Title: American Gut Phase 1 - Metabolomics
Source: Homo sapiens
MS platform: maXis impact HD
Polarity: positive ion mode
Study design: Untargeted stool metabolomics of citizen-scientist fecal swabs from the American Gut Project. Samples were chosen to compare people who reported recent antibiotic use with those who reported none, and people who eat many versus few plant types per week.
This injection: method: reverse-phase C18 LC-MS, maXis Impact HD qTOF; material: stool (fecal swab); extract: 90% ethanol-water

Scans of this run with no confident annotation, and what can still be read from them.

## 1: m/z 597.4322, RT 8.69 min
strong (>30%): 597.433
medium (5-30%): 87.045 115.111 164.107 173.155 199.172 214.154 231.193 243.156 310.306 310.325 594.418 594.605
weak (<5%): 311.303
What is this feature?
Tentative composition C32H62NaO8+. Another ion of the same compound would help confirm this.

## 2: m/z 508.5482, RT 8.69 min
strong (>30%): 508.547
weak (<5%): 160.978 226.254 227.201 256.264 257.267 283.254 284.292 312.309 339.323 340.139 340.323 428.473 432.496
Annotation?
Tentative composition C34H70NO+. This scan alone may not settle the call.

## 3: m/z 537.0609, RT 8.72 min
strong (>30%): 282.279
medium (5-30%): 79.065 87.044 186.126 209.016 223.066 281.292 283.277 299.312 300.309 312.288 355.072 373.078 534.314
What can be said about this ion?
Low-mass fragments fit 87.044 C4H7O2+.

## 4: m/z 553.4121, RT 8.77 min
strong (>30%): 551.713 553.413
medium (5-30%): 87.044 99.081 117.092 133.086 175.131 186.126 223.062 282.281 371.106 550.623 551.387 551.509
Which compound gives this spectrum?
Low-mass fragments fit 99.081 C6H11O+, 87.044 C4H7O2+.

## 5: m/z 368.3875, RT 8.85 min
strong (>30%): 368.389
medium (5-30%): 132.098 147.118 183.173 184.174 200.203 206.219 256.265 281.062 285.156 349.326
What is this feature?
Tentative composition C24H50NO+. This scan alone may not settle the call.

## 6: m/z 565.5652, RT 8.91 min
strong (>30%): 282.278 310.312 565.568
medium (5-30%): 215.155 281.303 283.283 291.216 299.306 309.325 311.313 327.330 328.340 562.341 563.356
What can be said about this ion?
The ion is C36H73N2O2+. This scan alone may not settle the call.

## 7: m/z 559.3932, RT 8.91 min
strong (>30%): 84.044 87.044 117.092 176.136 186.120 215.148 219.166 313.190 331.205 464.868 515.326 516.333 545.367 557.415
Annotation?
Low-mass fragments fit 87.044 C4H7O2+, 84.044 C4H6NO+. Often a marker: 84.044 (glutamate or glutamine fragment); isomers are possible.

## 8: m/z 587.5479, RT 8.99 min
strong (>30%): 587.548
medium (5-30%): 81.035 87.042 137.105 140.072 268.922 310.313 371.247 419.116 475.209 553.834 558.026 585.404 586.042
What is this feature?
The ion is C36H72N2NaO2+. Another ion of the same compound would help confirm this.

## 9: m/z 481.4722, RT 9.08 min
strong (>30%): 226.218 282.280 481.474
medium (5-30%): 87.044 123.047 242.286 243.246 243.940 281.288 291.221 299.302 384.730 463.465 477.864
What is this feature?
Tentative composition C30H61N2O2+. This scan alone may not settle the call.

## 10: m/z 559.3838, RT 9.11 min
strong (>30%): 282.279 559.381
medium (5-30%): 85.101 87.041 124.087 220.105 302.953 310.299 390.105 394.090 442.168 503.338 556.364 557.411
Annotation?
Low-mass fragments fit 85.101 C6H13+.

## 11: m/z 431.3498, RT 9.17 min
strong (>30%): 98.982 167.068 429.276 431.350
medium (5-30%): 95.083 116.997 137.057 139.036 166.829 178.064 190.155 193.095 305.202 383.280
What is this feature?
Tentative composition C28H47O3+. This scan alone may not settle the call. Much of the strong signal is not assigned to this ion.

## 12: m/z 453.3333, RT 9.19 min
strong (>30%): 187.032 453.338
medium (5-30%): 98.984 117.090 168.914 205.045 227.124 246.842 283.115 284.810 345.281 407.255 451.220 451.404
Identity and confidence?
Tentative composition C30H45O3+. This scan alone may not settle the call.

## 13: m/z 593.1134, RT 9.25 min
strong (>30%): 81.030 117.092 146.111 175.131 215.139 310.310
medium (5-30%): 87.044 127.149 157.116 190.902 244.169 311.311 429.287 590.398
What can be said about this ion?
Low-mass fragments fit 127.149 C9H19+, 87.044 C4H7O2+.

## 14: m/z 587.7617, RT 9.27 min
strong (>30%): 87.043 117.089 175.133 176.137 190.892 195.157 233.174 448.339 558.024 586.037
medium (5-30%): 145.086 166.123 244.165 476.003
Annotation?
Low-mass fragments fit 166.123 C10H16NO+.

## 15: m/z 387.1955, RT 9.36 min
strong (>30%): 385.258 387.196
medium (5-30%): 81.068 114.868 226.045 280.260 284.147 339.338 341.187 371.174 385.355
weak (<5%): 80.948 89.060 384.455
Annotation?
Low-mass fragments fit 89.060 C4H9O2+.

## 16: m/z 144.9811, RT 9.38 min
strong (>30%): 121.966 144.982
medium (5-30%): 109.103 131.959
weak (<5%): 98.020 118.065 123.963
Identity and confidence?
Reads as inorganic or metal-containing ion. Estimated probability 0.80.

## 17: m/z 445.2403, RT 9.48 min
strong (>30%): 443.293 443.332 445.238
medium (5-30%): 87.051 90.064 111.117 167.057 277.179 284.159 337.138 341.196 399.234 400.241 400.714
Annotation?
Neutral losses: CH2O2 to 399.234. Low-mass fragments fit 111.117 C8H15+.

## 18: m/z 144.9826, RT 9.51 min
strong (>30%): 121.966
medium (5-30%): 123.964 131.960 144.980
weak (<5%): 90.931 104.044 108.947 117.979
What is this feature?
Reads as inorganic or metal-containing ion. Estimated probability 0.80.

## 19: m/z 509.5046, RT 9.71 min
strong (>30%): 254.248 [C16H32NO+] 282.280 [C18H36NO+] 509.506 [C32H65N2O2+ precursor]
medium (5-30%): 226.213 255.248 271.274 [C16H35N2O+] 272.270 272.980 281.297 284.288 299.307 [C18H39N2O+] 300.310 389.206 507.300
What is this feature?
Tentative composition C32H65N2O2+. Estimated probability 0.58.

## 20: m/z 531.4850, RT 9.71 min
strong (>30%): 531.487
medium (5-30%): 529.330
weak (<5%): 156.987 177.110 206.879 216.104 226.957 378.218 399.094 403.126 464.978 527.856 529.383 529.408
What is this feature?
Tentative composition C32H64N2NaO2+. Another ion of the same compound would help confirm this.

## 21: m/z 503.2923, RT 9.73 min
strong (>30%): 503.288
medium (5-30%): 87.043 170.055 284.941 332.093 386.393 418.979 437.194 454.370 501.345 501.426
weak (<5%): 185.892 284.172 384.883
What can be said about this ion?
Low-mass fragments fit 170.055 C6H8N3O3+.

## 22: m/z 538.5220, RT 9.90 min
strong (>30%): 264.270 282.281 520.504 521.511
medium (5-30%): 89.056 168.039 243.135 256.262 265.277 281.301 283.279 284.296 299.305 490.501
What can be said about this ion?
Tentative composition C34H68NO3+.

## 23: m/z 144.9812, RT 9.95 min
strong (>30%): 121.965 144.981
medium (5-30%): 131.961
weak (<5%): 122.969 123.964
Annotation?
Reads as inorganic or metal-containing ion. Estimated probability 0.80.

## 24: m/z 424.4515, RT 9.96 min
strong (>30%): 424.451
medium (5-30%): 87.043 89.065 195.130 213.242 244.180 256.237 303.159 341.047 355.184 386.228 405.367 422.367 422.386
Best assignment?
Tentative composition C28H58NO+. This scan alone may not settle the call. Much of the strong signal is not assigned to this ion.

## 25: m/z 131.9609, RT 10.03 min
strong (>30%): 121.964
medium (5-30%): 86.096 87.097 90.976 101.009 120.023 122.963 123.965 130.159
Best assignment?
No annotation.

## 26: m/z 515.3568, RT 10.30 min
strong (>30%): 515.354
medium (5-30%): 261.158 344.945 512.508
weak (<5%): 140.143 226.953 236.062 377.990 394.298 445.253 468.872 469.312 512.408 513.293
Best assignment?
Neutral losses: C2H6O to 469.312. Low-mass fragments fit 140.143 C9H18N+.

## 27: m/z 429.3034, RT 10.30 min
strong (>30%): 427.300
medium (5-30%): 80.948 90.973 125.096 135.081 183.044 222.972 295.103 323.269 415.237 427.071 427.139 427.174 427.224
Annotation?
Low-mass fragments fit 135.081 C9H11O+, 125.096 C8H13O+.

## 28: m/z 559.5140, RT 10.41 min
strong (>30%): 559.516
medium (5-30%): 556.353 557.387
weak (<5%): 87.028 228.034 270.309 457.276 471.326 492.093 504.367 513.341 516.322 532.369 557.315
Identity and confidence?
Tentative composition C34H68N2NaO2+. Another ion of the same compound would help confirm this.

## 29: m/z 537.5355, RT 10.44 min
strong (>30%): 282.279 [C18H36NO+] 537.537 [C34H69N2O2+ precursor]
medium (5-30%): 281.297 283.282 299.304 [C18H39N2O+]
weak (<5%): 271.273 298.959 300.282 300.315 310.313 312.301 340.359 489.795 519.503
Which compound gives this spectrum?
Tentatively N-[2-(hexadecanoylamino)ethyl]hexadecanamide, CCCCCCCCCCCCCCCC(=O)NCCNC(=O)CCCCCCCCCCCCCCC or a related isomer (C34H68N2O2, [M+H]+). This scan alone may not settle the call. Estimated probability 0.63.
Candidates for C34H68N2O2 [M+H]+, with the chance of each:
  N-[2-(hexadecanoylamino)ethyl]hexadecanamide, CCCCCCCCCCCCCCCC(=O)NCCNC(=O)CCCCCCCCCCCCCCC: 63%
  none of these: 37%
